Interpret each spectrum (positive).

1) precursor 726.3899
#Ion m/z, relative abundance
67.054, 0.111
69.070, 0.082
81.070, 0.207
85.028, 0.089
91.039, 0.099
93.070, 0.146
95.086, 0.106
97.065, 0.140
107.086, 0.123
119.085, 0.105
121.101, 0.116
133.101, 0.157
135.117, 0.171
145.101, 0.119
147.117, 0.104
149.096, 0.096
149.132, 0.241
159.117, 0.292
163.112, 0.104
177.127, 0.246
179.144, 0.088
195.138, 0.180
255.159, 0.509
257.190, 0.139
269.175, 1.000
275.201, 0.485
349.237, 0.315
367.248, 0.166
Tentative composition C33H60NO16+. RT 430 s.
Annotated peaks: 67.054 C5H7+; 69.070 C5H9+; 81.070 C6H9+; 85.028 C4H5O2+; 91.039 C3H7O3+; 93.070 C7H9+; 95.086 C7H11+; 97.065 C6H9O+; 107.086 C8H11+; 119.085 C9H11+; 121.101 C9H13+; 133.101 C10H13+; 135.117 C10H15+; 145.101 C11H13+; 147.117 C11H15+; 149.096 C10H13O+; 149.132 C11H17+; 159.117 C12H15+; 163.112 C11H15O+; 177.127 C12H17O+; 179.144 C12H19O+; 195.138 C12H19O2+; 255.159 C14H23O4+; 257.190 C18H25O+; 269.175 C15H25O4+; 275.201 C18H27O2+; 349.237 C21H33O4+; 367.248 C21H35O5+

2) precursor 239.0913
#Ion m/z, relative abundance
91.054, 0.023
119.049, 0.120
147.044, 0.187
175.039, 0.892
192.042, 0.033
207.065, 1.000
[M+H]+ of C12H14O5, probably Methyl sinapate, COC(=O)C=Cc1cc(OC)c(O)c(OC)c1. Likely class: Cinnamic acids and derivatives. RT 435 s.
Candidates for C12H14O5 [M+H]+, with the chance of each: Methyl sinapate, COC(=O)C=Cc1cc(OC)c(O)c(OC)c1 75%; methyl 5-hydroxy-4-methoxy-2-(1-methoxyethenyl)benzoate, C=C(OC)c1cc(OC)c(O)cc1C(=O)OC 7%; not listed 18%
Annotated peaks: 119.049 C8H7O+; 147.044 C9H7O2+ coumaroyl acylium; 175.039 C10H7O3+ (loss of C2H8O2); 207.065 C11H11O4+ (loss of CH4O)

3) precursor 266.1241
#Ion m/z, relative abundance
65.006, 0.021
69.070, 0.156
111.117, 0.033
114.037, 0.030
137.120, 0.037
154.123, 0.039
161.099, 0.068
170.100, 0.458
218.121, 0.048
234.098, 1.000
Tentative composition C11H24NO2S2+. RT 442 s.
Candidates for C11H23NO2S2 [M+H]+, with the chance of each: COC(=S)NCCCCCCCC[S+](C)[O-] (in silico) 15%; not listed 85%
Annotated peaks: 69.070 C5H9+; 161.099 C8H17OS+; 170.100 C9H16NS+ (loss of C2H8O2S); 218.121 C10H20NO2S+ (loss of CH4S); 234.098 C10H20NOS2+ (loss of CH4O)

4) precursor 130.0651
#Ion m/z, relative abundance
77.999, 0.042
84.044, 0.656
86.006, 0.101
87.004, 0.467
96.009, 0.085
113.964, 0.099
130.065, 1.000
Tentative composition C9H8N+. Some main peaks are unassigned, so the spectrum may be mixed. RT 445 s.

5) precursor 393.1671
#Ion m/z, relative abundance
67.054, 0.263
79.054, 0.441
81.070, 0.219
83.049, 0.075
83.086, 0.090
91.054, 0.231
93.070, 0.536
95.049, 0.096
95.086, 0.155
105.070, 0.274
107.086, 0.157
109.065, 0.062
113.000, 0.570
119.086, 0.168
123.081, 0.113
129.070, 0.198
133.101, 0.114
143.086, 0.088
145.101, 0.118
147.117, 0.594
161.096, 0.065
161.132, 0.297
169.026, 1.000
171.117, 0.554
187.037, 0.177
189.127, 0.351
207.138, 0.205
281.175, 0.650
Candidate ion formulas, none certain: C17H30O8P+ (score 0.46, explains 100%); C22H26NaO5+ (score 0.16, explains 100%). Small ions: 171.117 C13H15+, 161.132 C12H17+, 147.117 C11H15+, 145.101 C11H13+, 143.086 C11H11+, 133.101 C10H13+, 129.070 C10H9+, 123.081 C8H11O+, 119.086 C9H11+, 109.065 C7H9O+, 107.086 C8H11+, 105.070 C8H9+, 95.086 C7H11+, 95.049 C6H7O+, 93.070 C7H9+, 91.054 C7H7+, 83.086 C6H11+, 83.049 C5H7O+, 81.070 C6H9+, 79.054 C6H7+, 67.054 C5H7+. RT 447 s.

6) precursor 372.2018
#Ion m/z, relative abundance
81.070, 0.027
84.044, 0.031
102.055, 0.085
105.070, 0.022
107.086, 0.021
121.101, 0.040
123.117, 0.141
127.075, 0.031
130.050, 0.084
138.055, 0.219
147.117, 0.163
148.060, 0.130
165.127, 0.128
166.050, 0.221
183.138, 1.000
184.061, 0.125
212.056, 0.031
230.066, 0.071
C18H30NO7+; most likely C18H29NO7 as [M+H]+. No structure assigned. RT 449 s.
Annotated peaks: 102.055 C4H8NO2+; 123.117 C9H15+; 130.050 C5H8NO3+; 138.055 C7H8NO2+; 147.117 C11H15+; 148.060 C5H10NO4+; 165.127 C11H17O+; 166.050 C8H8NO3+; 183.138 C11H19O2+; 184.061 C8H10NO4+; 230.066 C9H12NO6+

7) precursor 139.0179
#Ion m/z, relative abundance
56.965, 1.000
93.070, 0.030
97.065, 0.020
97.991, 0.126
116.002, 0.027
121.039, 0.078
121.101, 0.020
Reads as calcium adduct ion (CaC4H7N2O+). RT 450 s.

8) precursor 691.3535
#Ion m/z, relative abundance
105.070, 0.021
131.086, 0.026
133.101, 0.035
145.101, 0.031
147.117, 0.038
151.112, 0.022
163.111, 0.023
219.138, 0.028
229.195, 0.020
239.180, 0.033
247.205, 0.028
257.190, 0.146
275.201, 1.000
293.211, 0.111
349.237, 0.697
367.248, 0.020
Tentatively CCC=CCC1C(=O)C=CC1CCCCCCCC(=O)OC(CO)COC1OC(COC2OC(CO)C(O)C(O)C2O)C(O)C(O)C1O or a related isomer (C33H54O15, [M+H]+). Likely class: Fatty Acyls. RT 452 s.
Annotated peaks: 257.190 C18H25O+; 275.201 C18H27O2+; 293.211 C18H29O3+; 349.237 C21H33O4+

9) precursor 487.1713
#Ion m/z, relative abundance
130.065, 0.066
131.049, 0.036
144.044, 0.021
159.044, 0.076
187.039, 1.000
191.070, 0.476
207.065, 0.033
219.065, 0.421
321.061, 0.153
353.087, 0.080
C24H27N2O9+; most likely C24H23NO9 as [M+NH4]+. No structure assigned. RT 457 s.
Annotated peaks: 130.065 C9H8N+; 159.044 C10H7O2+; 187.039 C11H7O3+; 191.070 C11H11O3+; 219.065 C12H11O4+; 321.061 C15H13O8+; 353.087 C16H17O9+

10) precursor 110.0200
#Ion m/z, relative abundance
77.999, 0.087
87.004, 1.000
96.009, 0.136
Reads as magnesium adduct ion (MgC2H4N3O+). RT 460 s.

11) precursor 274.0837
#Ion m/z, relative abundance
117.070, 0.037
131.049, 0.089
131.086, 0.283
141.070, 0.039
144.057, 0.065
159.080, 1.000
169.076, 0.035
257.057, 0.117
Tentative composition C11H17NO5P+. RT 461 s.
Annotated peaks: 131.049 C9H7O+; 131.086 C10H11+; 257.057 C11H14O5P+ (loss of NH3)

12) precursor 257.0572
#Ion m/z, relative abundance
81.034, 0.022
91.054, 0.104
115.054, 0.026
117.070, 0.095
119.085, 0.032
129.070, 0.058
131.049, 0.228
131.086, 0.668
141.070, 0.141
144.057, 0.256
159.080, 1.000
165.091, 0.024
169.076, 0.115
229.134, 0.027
Tentative composition C11H14O5P+. RT 461 s.
Annotated peaks: 91.054 C7H7+; 117.070 C9H9+; 129.070 C10H9+; 131.049 C9H7O+; 131.086 C10H11+; 141.070 C11H9+; 144.057 C10H8O+•; 159.080 C11H11O+ (loss of H3PO4)

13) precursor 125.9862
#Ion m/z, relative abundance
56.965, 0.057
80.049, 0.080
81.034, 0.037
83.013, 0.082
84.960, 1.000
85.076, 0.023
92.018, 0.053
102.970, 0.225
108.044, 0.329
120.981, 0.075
Reads as calcium adduct ion (CaC3H4NO2+). RT 463 s.

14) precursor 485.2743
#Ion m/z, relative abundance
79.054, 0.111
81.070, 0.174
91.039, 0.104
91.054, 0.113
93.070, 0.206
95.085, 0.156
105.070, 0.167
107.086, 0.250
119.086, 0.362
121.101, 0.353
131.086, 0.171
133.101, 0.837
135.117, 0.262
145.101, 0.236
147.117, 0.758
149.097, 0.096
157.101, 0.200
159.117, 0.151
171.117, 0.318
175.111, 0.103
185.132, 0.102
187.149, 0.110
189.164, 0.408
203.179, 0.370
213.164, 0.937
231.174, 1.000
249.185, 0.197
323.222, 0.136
Tentatively the lipid MGMG 16:4 (C25H40O9, [M+H]+). RT 464 s.
Annotated peaks: 79.054 C6H7+; 81.070 C6H9+; 91.039 C3H7O3+; 91.054 C7H7+; 93.070 C7H9+; 95.085 C7H11+; 105.070 C8H9+; 107.086 C8H11+; 119.086 C9H11+; 121.101 C9H13+; 131.086 C10H11+; 133.101 C10H13+; 135.117 C10H15+; 145.101 C11H13+; 147.117 C11H15+; 149.097 C10H13O+; 157.101 C12H13+; 159.117 C12H15+; 171.117 C13H15+; 175.111 C12H15O+; 185.132 C14H17+; 187.149 C14H19+; 189.164 C14H21+; 203.179 C15H23+; 213.164 C16H21+; 231.174 C16H23O+; 249.185 C16H25O2+; 323.222 C19H31O4+

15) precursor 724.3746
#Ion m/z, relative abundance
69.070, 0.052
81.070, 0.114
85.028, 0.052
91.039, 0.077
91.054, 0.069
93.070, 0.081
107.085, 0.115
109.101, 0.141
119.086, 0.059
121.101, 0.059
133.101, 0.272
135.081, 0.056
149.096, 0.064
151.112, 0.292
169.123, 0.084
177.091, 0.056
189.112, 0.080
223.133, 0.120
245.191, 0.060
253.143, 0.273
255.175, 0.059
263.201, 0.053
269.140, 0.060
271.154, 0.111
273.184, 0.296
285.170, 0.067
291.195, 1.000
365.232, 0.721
C33H58NO16+; most likely C33H54O16 as [M+NH4]+. No structure assigned. A better scan would help confirm this. RT 467 s.
Annotated peaks: 69.070 C5H9+; 81.070 C6H9+; 85.028 C4H5O2+; 91.039 C3H7O3+; 91.054 C7H7+; 93.070 C7H9+; 107.085 C8H11+; 109.101 C8H13+; 119.086 C9H11+; 121.101 C9H13+; 133.101 C10H13+; 135.081 C9H11O+; 149.096 C10H13O+; 151.112 C10H15O+; 169.123 C10H17O2+; 177.091 C11H13O2+; 189.112 C9H17O4+; 223.133 C13H19O3+; 245.191 C17H25O+; 253.143 C14H21O4+; 255.175 C18H23O+; 263.201 C17H27O2+; 271.154 C14H23O5+; 273.184 C18H25O2+; 285.170 C15H25O5+; 291.195 C18H27O3+; 365.232 C21H33O5+

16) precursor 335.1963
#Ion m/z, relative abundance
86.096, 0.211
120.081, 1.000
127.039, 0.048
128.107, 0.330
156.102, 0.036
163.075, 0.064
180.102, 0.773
Tentatively COC(=O)C(Cc1ccccc1)NC(=O)C(CC(C)C)NC(C)=O or a related isomer (C18H26N2O4, [M+H]+). RT 468 s.
Candidates for C18H26N2O4 [M+H]+, with the chance of each: COC(=O)C(Cc1ccccc1)NC(=O)C(CC(C)C)NC(C)=O 63%; not listed 37%
Annotated peaks: 86.096 C5H12N+; 120.081 C8H10N+; 127.039 C6H7O3+; 128.107 C7H14NO+; 163.075 C10H11O2+; 180.102 C10H14NO2+

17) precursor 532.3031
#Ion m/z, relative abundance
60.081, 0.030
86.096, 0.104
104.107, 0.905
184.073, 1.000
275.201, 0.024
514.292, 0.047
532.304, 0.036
Probably PC 18:3, C26H46NO8P, as [M+H]+. RT 470 s.
Annotated peaks: 86.096 C5H12N+; 104.107 C5H14NO+; 184.073 C5H15NO4P+; 514.292 C26H45NO7P+ (loss of H2O); 532.304 C26H47NO8P+ precursor

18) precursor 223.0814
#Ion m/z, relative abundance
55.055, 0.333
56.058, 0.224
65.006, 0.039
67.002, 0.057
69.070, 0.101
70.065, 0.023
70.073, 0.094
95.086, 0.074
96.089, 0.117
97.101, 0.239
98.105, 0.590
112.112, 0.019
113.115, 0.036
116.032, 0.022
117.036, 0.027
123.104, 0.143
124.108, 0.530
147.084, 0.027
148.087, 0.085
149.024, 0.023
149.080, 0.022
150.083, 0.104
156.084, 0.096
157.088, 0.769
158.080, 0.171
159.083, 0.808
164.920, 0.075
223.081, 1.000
Small ions: 148.087 C8H10N3+, 55.055 C4H7+. RT 471 s.

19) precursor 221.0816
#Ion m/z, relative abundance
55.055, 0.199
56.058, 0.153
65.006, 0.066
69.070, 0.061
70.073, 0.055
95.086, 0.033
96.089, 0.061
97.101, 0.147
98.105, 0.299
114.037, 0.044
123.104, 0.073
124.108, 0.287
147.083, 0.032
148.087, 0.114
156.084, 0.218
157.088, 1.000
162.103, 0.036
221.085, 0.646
Small ions: 148.087 C8H10N3+, 69.070 C5H9+, 55.055 C4H7+. RT 471 s.

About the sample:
Source: Arabidopsis thaliana
Acquired on: Q Exactive
Run details: genotype: tt4-2 mutant expressing kava SPS2
Title: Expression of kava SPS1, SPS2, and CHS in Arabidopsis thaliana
